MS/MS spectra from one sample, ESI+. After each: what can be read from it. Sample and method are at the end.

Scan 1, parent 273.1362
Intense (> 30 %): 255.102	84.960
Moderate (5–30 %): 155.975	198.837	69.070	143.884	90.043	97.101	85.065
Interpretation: Low-mass fragments fit 97.101 C7H13+, 85.065 C5H9O+, 69.070 C5H9+. Retention time: 294 s.

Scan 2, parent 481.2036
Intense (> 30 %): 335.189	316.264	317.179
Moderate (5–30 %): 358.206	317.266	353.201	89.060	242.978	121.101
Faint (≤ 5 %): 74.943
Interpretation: Low-mass fragments fit 121.101 C9H13+, 89.060 C4H9O2+. Retention time: 288 s.

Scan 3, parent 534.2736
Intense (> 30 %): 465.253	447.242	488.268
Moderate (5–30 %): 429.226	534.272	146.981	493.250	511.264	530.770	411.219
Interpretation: Losses from the precursor: CH2O2 to 488.268. Retention time: 281 s.

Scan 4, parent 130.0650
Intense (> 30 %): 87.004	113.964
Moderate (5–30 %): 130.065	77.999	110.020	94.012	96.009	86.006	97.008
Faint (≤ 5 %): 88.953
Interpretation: Best ion formula, uncertain: C9H8N+. May be an in-source fragment. Some main peaks are unassigned, so the spectrum may be mixed. Retention time: 193 s.

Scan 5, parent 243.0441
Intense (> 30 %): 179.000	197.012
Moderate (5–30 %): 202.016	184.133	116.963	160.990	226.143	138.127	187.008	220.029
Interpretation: Unassigned. Retention time: 180 s.

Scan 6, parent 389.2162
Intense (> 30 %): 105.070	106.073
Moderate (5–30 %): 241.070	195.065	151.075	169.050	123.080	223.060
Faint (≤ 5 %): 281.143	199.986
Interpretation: Low-mass fragments fit 169.050 C8H9O4+, 151.075 C9H11O2+, 123.080 C8H11O+, 105.070 C8H9+. Retention time: 302 s.

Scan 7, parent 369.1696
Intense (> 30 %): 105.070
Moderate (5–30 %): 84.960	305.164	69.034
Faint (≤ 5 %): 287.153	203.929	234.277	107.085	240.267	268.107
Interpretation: Low-mass fragments fit 105.070 C8H9+, 69.034 C4H5O+. Retention time: 307 s.

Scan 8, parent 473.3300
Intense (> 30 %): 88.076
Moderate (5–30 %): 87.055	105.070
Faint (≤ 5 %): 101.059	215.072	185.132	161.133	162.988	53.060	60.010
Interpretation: Low-mass fragments fit 105.070 C8H9+, 88.076 C4H10NO+, 87.055 C3H7N2O+. Retention time: 304 s.

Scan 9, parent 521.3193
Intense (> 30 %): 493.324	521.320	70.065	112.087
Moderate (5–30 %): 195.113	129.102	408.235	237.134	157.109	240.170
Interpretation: Losses from the precursor: CO to 493.324. Low-mass fragments fit 157.109 C6H13N4O+, 129.102 C6H13N2O+, 112.087 C5H10N3+, 70.065 C4H8N+. Retention time: 147 s.

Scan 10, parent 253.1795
Intense (> 30 %): 236.161	81.070 [C6H9+]	235.169 [C15H23O2+ loss of H2O]	93.070 [C7H9+]	109.065 [C7H9O+]	107.086 [C8H11+]	95.085 [C7H11+]	69.070 [C5H9+]	137.060 [C8H9O2+]	137.096 [C9H13O+]
Interpretation: Composition C15H25O3+; not identified further. Retention time: 258 s.

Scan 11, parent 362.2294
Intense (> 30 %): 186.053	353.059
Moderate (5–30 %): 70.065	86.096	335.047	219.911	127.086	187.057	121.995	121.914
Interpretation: Low-mass fragments fit 127.086 C6H11N2O+, 86.096 C5H12N+, 70.065 C4H8N+. Retention time: 142 s.

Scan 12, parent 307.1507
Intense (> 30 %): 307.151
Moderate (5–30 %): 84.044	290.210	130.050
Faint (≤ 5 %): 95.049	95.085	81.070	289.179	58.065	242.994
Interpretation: Low-mass fragments fit 130.050 C5H8NO3+, 95.085 C7H11+, 95.049 C6H7O+, 84.044 C4H6NO+, 81.070 C6H9+, 58.065 C3H8N+. Retention time: 248 s.

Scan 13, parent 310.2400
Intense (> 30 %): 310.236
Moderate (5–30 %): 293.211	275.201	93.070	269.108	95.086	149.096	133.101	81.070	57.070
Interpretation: Low-mass fragments fit 95.086 C7H11+, 93.070 C7H9+, 81.070 C6H9+, 57.070 C4H9+. Retention time: 266 s.

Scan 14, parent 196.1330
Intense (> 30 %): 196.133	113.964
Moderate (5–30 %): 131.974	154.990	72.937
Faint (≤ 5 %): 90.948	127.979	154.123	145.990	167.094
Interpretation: Best ion formula, uncertain: C11H18NO2+. Another ion of the same compound would help confirm this. Some main peaks are unassigned, so the spectrum may be mixed. Retention time: 174 s.

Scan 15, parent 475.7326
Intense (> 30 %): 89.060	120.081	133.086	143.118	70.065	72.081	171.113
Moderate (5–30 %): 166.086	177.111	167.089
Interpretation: Low-mass fragments fit 171.113 C8H15N2O2+, 143.118 C7H15N2O+, 133.086 C6H13O3+, 120.081 C8H10N+, 89.060 C4H9O2+, 72.081 C4H10N+, 70.065 C4H8N+. Retention time: 157 s.

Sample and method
Organism or sample type: Mus musculus
MS platform: Q Exactive
Study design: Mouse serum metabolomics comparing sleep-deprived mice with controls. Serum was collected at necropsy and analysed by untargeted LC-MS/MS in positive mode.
Sample metadata: extract: methanol-water (4:1); method: C18 reverse phase, positive mode, Q Exactive; treatment: control (no sleep deprivation); health: healthy; strain: C57BL/6N; material: serum
Study: ONR Primary - plasma
MassIVE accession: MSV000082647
